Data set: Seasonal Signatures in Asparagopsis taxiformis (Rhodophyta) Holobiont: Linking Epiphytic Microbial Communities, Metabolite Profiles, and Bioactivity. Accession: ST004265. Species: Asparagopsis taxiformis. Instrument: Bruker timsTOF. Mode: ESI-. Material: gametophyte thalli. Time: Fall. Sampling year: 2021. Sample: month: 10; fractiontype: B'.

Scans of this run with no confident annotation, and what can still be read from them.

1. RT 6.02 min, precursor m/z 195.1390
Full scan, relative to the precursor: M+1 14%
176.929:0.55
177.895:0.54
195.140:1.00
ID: Best ion formula, uncertain: C12H19O2-. This scan alone may not settle the call. Some main peaks are unassigned, so the spectrum may be mixed.

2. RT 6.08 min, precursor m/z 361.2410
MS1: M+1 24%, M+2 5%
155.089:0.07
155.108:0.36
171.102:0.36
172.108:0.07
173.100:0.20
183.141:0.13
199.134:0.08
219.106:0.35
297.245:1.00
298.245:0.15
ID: Best ion formula, uncertain: C19H37O4S-. This scan alone may not settle the call.

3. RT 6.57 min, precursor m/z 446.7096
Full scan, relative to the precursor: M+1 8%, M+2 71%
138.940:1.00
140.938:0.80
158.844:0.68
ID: Likely inorganic or metal-containing ion. Confidence 0.80.

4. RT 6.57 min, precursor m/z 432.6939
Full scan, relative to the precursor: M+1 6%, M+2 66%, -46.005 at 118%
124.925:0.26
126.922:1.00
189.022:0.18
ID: Likely inorganic or metal-containing ion. This scan alone may not settle the call. Confidence 0.78.

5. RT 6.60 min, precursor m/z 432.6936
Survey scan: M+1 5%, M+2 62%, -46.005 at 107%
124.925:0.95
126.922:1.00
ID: Likely inorganic or metal-containing ion. This scan alone may not settle the call. Confidence 0.78.

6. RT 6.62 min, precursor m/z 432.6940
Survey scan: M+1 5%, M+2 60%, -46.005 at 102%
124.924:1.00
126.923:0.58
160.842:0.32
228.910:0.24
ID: Likely inorganic or metal-containing ion. This scan alone may not settle the call. Confidence 0.78.

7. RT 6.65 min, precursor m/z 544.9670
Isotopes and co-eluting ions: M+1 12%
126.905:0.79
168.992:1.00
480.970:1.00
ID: Likely inorganic or metal-containing ion. This scan alone may not settle the call. Confidence 0.78.

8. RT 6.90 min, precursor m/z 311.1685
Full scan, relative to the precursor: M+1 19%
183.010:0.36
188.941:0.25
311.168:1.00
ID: The ion is C17H27O3S-. This scan alone may not settle the call.

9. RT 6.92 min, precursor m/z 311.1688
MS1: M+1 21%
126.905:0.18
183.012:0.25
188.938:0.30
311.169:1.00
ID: Likely formula C17H28O3S ([M-H]-, ion C17H27O3S-).

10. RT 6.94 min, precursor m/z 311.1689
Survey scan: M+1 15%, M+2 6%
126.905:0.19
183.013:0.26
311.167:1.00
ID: Likely formula C17H28O3S ([M-H]-, ion C17H27O3S-). Confidence 0.96.
Peaks: 183.013: C8H7O3S-; 311.167: C17H27O3S- (precursor)
Candidates for C17H28O3S [M-H]-, with the chance of each: C11-LAS, CCCCCCC(CCCC)c1ccc(S(=O)(=O)O)cc1, p=0.22; not listed, p=0.78

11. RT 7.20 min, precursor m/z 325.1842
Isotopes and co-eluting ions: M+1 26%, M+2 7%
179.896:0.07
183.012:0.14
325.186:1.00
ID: Likely formula C18H30O3S ([M-H]-, ion C18H29O3S-). This scan alone may not settle the call. Confidence 0.93.
Peaks: 183.012: C8H7O3S-; 325.186: C18H29O3S- (precursor)
Candidates for C18H30O3S [M-H]-, with the chance of each: 4-dodecan-3-ylbenzenesulfonic acid, CCCCCCCCCC(CC)c1ccc(S(=O)(=O)O)cc1, p=0.17; 4-dodecan-2-ylbenzenesulfonic acid, CCCCCCCCCCC(C)c1ccc(S(=O)(=O)O)cc1, p=0.07; Dodecylbenzenesulfonic acid, CCCCCCCCCCCCc1ccc(S(=O)(=O)O)cc1, p=0.05; not listed, p=0.71

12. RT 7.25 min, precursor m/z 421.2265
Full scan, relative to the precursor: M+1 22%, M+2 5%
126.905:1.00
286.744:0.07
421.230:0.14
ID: Best ion formula, uncertain: C20H37O7S-. This scan alone may not settle the call. Some main peaks are unassigned, so the spectrum may be mixed.

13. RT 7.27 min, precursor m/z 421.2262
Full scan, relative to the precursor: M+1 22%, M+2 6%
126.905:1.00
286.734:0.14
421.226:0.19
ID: Best ion formula, uncertain: C20H37O7S-. This scan alone may not settle the call. Some main peaks are unassigned, so the spectrum may be mixed.

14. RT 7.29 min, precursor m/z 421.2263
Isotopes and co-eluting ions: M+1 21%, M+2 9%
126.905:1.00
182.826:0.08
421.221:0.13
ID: Best ion formula, uncertain: C20H37O7S-. This scan alone may not settle the call. Some main peaks are unassigned, so the spectrum may be mixed.

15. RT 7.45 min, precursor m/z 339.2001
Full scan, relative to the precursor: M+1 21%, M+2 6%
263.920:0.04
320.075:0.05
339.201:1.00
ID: The ion is C19H31O3S-. This scan alone may not settle the call.

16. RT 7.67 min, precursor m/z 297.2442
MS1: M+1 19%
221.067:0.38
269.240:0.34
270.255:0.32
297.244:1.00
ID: Best ion formula, uncertain: C18H33O3-. Some main peaks are unassigned, so the spectrum may be mixed.

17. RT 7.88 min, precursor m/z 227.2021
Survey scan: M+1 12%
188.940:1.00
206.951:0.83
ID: Best ion formula, uncertain: C14H27O2-. Some main peaks are unassigned, so the spectrum may be mixed.

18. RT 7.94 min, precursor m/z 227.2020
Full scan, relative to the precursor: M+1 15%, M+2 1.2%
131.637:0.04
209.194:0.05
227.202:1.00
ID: The ion is C14H27O2-. This scan alone may not settle the call.

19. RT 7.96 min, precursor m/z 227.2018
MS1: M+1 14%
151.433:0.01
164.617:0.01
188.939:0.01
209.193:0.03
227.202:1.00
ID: The ion is C14H27O2-. This scan alone may not settle the call.

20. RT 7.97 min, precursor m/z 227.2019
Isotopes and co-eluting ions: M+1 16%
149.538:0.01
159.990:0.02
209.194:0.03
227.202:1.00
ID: The ion is C14H27O2-. This scan alone may not settle the call.

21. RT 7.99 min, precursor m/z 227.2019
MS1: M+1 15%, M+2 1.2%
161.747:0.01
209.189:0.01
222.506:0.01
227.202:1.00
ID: The ion is C14H27O2-. This scan alone may not settle the call.

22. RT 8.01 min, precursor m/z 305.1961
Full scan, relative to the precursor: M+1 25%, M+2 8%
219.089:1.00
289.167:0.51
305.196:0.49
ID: Best ion formula, uncertain: C15H29O6-. This scan alone may not settle the call.

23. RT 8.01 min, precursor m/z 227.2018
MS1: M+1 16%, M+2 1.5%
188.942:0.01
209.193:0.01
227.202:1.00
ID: The ion is C14H27O2-. This scan alone may not settle the call.

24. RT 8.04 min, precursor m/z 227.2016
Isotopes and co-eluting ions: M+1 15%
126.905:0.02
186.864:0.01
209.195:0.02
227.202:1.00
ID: Likely formula C14H28O2 ([M-H]-, ion C14H27O2-).

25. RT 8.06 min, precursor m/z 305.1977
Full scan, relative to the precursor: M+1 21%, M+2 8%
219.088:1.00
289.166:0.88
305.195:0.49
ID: Best ion formula, uncertain: C15H29O6-. This scan alone may not settle the call. Confidence 0.79.
Peaks: 219.088: C9H15O6-; 289.166: C14H25O6-; 305.195: C15H29O6- (precursor)

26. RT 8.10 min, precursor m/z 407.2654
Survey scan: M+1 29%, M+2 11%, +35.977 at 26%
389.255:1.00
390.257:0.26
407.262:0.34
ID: Best ion formula, uncertain: C20H39O8-. Possibly formed in the source. Confidence 0.58.
Peaks: 389.255: C20H37O7-; 407.262: C20H39O8- (precursor)

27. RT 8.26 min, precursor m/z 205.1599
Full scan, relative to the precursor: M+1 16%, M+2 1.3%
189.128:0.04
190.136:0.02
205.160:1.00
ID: Tentatively 2,4-di-tert-Butylphenol, CC(C)(C)c1ccc(O)c(C(C)(C)C)c1 (C14H22O, [M-H]-). Confidence 0.54.
Peaks: 189.128: C13H17O-; 190.136: C13H18O-•; 205.160: C14H21O- (precursor)
Candidates for C14H22O [M-H]-, with the chance of each: 2,4-di-tert-Butylphenol, CC(C)(C)c1ccc(O)c(C(C)(C)C)c1, p=0.54; 2,6-Di-tert-butylphenol, CC(C)(C)c1cccc(C(C)(C)C)c1O, p=0.09; 2,5-Di-tert-butylphenol, CC(C)(C)c1ccc(C(C)(C)C)c(O)c1, p=0.06; not listed, p=0.31

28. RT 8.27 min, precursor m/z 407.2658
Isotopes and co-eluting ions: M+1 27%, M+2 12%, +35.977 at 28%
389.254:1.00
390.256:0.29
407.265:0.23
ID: Best ion formula, uncertain: C20H39O8-. This scan alone may not settle the call. Confidence 0.80.
Peaks: 389.254: C20H37O7-; 407.265: C20H39O8- (precursor)

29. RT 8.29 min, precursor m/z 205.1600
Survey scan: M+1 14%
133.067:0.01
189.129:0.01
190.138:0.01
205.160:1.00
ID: Likely formula C14H22O ([M-H]-, ion C14H21O-). Confidence 0.89.
Peaks: 133.067: C9H9O-; 189.129: C13H17O-; 205.160: C14H21O- (precursor)
Candidates for C14H22O [M-H]-, with the chance of each: 3,5-Di-tert-butylphenol, CC(C)(C)c1cc(O)cc(C(C)(C)C)c1, p=0.28; 2,5-Di-tert-butylphenol, CC(C)(C)c1ccc(C(C)(C)C)c(O)c1, p=0.19; 2,6-Di-tert-butylphenol, CC(C)(C)c1cccc(C(C)(C)C)c1O, p=0.18; not listed, p=0.35

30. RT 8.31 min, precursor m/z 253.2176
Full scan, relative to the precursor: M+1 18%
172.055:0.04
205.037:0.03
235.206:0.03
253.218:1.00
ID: The ion is C16H29O2-.

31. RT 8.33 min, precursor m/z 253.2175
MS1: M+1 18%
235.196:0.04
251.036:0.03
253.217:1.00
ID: The ion is C16H29O2-. This scan alone may not settle the call.

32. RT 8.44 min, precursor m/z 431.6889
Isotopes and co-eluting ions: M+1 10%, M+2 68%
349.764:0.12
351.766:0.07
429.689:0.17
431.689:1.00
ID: Likely inorganic or metal-containing ion. Confidence 0.80.

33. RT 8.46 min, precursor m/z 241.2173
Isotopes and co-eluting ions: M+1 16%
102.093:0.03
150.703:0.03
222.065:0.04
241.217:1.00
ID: Best ion formula, uncertain: C15H29O2-. This scan alone may not settle the call.

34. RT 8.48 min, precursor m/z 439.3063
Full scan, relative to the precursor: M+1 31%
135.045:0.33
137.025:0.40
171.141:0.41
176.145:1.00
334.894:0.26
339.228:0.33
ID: Best ion formula, uncertain: C25H43O6-. This scan alone may not settle the call. Some main peaks are unassigned, so the spectrum may be mixed.
